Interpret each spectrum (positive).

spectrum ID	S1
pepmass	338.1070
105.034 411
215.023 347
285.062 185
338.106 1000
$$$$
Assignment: Tentative composition C18H18NaO5+. The selected precursor is its M+1 isotope peak. Retention time: 2.0 min.

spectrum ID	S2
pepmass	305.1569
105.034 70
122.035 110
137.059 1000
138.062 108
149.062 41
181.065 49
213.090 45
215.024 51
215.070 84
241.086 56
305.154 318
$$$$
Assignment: Tentative composition C12H26NaO7+. Another ion of the same compound would help confirm this. Retention time: 2.2 min.
Assigned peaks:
105.034 C7H5O+
137.059 C8H9O2+
305.154 precursor

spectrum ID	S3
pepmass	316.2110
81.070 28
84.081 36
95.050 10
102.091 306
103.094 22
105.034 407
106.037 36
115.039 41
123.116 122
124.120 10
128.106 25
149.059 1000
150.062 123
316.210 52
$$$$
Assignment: Likely formula C16H29NO5 ([M+H]+, ion C16H30NO5+). This scan alone may not settle the call. Retention time: 2.4 min.
Candidates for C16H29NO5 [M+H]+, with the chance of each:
9% COC(=O)CCC(=O)OCCN1C(C)(C)CC(O)CC1(C)C
3% CC1(C)CC(OC(=O)CCCC(=O)O)CC(C)(C)N1CCO (in silico)
88% not listed
Assigned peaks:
102.091 C5H12NO+
105.034 C7H5O+
115.039 C5H7O3+
123.116 C9H15+
149.059 C9H9O2+
316.210 precursor

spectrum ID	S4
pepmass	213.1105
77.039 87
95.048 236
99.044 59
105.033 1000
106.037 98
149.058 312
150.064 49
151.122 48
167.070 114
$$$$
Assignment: Likely formula C11H16O4 ([M+H]+, ion C11H17O4+). Retention time: 2.5 min.
Candidates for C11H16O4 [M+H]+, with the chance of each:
10% 4-(3-hydroxypropyl)-2,6-dimethoxyphenol, COc1cc(CCCO)cc(OC)c1O
4% 2-[2-hydroxyethoxy(phenyl)methoxy]ethanol, OCCOC(OCCO)c1ccccc1
86% not listed
Assigned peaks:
77.039 C6H5+
95.048 C6H7O+
99.044 C5H7O2+
105.033 C7H5O+
167.070 C9H11O3+ (loss of C2H6O)

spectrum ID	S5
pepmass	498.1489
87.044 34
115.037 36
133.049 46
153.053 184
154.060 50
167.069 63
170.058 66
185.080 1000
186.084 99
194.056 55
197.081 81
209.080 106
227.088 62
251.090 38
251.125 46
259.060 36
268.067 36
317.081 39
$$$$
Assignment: Tentative composition C19H29N3NaO9S+. Another ion of the same compound would help confirm this. Retention time: 2.5 min.
Assigned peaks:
133.049 C5H9O4+
153.053 C8H9O3+
154.060 C6H8N3O2+
167.069 C9H11O3+
170.058 C9H9NNaO+
185.080 C9H13O4+
194.056 C8H8N3O3+
197.081 C10H13O4+
209.080 C11H13O4+
251.125 C12H20NaO4+

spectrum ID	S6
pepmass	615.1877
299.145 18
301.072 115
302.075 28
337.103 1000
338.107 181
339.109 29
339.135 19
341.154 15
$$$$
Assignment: Not annotated. Retention time: 2.7 min.

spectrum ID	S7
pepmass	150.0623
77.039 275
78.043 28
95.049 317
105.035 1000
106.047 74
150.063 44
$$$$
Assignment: Composition C9H9O2+; not identified further. The selected precursor is its M+1 isotope peak. Retention time: 2.7 min.

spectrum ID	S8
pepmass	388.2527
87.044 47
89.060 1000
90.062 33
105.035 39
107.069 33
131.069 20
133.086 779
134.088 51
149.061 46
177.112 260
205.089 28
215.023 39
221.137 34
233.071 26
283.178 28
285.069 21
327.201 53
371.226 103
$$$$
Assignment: Likely Octaethylene glycol, OCCOCCOCCOCCOCCOCCOCCOCCO (C16H34O9, [M+NH4]+). Likely class: Organooxygen compounds. Retention time: 2.8 min.
Candidates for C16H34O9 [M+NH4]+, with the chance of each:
89% Octaethylene glycol, OCCOCCOCCOCCOCCOCCOCCOCCO
11% not listed
Assigned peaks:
87.044 C4H7O2+
89.060 C4H9O2+
133.086 C6H13O3+
177.112 C8H17O4+
327.201 C14H31O8+ (loss of C2H7NO)
371.226 C16H35O9+ (loss of NH3)

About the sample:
Organism or sample type: Homo sapiens
Acquired on: maXis
Preparation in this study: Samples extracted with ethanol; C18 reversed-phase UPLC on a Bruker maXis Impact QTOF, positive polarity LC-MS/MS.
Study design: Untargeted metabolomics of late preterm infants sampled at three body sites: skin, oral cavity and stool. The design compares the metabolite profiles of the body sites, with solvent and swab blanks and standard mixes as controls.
Method: C18 RP-UPLC maXis Impact positive mode
Clinical group: healthy late preterm infant
Material: oral cavity swab
Tags: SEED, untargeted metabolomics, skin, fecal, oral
